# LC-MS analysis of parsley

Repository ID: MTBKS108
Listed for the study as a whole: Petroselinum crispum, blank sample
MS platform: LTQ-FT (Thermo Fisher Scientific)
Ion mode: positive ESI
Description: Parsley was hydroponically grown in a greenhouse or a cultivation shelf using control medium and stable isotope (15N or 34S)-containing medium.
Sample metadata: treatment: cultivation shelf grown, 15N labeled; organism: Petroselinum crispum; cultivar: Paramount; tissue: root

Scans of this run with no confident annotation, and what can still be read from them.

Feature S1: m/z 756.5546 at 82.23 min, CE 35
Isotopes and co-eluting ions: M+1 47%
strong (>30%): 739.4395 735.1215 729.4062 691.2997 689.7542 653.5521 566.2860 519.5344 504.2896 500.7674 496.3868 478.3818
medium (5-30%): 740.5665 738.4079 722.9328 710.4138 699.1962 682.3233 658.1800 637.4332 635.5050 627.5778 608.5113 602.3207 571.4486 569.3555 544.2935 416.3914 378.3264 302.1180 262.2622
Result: Best ion formula, uncertain: C42H79NO8P+. Much of the strong signal is not assigned to this ion.

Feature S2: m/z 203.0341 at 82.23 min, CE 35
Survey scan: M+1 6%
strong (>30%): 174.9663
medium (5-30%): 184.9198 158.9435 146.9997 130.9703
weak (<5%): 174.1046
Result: Reads as inorganic or metal-containing ion. Estimated probability 0.65.

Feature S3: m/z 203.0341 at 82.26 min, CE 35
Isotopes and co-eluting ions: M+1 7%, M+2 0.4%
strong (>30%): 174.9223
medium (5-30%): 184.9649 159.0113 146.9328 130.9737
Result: Reads as inorganic or metal-containing ion. Estimated probability 0.65.

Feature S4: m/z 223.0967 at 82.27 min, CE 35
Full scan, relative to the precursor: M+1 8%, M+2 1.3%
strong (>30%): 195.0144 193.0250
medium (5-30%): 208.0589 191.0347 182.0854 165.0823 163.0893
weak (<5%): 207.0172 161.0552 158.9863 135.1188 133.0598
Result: Best ion formula, uncertain: C12H15O4+. The call may need more than this one scan. Much of the strong signal is not assigned to this ion.

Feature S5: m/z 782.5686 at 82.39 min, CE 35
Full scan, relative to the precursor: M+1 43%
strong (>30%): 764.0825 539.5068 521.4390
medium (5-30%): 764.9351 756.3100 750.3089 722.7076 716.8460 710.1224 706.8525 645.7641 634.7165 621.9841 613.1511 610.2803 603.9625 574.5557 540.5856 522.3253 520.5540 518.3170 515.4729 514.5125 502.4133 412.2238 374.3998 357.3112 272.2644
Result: Tentatively the lipid PC 36:4 (C44H80NO8P, [M+H]+).

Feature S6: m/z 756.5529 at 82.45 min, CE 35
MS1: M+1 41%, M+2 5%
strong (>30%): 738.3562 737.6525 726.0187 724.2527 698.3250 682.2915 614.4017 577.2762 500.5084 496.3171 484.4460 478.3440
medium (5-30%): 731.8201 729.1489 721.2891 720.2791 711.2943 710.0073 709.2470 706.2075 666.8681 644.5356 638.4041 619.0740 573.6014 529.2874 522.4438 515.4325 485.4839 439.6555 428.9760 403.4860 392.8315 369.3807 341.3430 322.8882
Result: Best ion formula, uncertain: C42H79NO8P+. Much of the strong signal is not assigned to this ion.

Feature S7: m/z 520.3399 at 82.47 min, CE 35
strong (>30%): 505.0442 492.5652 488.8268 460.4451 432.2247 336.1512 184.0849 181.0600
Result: Best ion formula, uncertain: C26H51NO7P+. A better scan would help confirm this. Much of the strong signal is not assigned to this ion.

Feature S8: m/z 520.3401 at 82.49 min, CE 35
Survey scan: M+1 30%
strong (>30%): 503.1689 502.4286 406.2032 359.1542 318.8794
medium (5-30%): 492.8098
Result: Best ion formula, uncertain: C26H51NO7P+. A better scan would help confirm this. Much of the strong signal is not assigned to this ion.

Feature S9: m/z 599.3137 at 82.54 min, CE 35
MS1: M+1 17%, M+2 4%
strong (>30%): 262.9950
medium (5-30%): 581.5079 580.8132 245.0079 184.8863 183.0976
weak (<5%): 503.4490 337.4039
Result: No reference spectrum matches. Candidate ion formulas, none certain: C33H47N2O6S+ (55% of fragment height).

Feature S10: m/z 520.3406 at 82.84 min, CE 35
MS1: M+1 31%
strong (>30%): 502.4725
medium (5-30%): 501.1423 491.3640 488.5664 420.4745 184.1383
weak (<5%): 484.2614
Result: Best ion formula, uncertain: C26H51NO7P+. A better scan would help confirm this. Much of the strong signal is not assigned to this ion.

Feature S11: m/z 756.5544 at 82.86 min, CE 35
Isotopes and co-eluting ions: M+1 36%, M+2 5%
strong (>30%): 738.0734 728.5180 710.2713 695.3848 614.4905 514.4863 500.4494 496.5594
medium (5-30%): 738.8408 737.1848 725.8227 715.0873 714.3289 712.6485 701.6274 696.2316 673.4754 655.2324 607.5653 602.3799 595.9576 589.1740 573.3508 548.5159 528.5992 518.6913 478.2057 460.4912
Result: Best ion formula, uncertain: C42H79NO8P+. Much of the strong signal is not assigned to this ion.

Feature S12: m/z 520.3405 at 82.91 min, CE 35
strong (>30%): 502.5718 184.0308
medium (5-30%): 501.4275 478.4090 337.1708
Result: Best ion formula, uncertain: C26H51NO7P+. A better scan would help confirm this. Much of the strong signal is not assigned to this ion.

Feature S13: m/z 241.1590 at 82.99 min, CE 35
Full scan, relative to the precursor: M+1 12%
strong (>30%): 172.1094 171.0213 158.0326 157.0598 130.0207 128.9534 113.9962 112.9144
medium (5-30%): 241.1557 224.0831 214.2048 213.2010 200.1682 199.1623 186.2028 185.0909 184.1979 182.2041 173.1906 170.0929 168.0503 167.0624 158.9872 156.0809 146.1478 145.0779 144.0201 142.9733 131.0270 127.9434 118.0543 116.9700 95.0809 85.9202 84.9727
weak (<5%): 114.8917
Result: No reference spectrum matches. Formula: undetermined.

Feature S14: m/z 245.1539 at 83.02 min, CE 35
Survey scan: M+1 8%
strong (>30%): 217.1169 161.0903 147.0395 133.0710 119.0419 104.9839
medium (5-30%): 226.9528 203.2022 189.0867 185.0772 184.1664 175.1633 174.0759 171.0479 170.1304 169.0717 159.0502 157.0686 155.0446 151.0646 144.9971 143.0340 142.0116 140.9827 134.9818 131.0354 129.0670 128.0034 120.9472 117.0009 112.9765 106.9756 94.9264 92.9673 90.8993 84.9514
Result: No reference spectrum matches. Formula: undetermined.

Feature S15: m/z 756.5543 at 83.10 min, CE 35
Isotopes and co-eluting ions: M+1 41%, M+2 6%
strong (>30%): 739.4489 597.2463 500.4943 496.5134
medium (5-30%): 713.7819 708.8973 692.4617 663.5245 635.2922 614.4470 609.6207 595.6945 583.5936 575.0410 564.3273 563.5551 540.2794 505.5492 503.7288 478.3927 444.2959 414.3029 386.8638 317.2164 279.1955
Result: Best ion formula, uncertain: C42H79NO8P+. Much of the strong signal is not assigned to this ion.

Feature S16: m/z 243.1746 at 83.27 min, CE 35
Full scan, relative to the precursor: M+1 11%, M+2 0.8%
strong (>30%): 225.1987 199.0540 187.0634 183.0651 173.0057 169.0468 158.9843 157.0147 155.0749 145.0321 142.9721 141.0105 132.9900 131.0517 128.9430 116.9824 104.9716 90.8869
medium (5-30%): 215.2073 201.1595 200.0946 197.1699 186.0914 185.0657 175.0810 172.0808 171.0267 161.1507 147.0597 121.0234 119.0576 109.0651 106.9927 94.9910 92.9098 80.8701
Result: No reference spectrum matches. Formula: undetermined. Mass differences fit CH2O2 to 197.1699.
